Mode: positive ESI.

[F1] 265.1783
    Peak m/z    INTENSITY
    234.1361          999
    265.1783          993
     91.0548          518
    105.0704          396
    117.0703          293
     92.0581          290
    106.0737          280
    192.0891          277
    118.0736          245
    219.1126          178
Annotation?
Losses from the precursor: CH5N to 234.1361. The ion is C19H22N+. What was isolated is the M+1 isotope of that ion. tR 6.2 min.

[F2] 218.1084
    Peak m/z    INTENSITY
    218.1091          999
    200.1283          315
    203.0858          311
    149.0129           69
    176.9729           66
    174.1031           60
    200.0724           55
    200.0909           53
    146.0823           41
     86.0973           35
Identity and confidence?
Unassigned. tR 6.2 min.

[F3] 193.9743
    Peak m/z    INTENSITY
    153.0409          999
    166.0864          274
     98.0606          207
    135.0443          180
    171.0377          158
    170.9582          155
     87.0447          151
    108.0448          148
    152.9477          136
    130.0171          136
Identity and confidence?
No annotation. tR 6.2 min.

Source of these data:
Species: Mus musculus
Instrument: Q Exactive
Study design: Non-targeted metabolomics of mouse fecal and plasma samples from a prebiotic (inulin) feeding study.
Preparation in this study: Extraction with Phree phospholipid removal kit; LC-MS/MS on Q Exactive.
Run details: extract: Phree phospholipid removal kit; treatment: inulin prebiotic; material: plasma
Project: Plasma and Fecal Samples
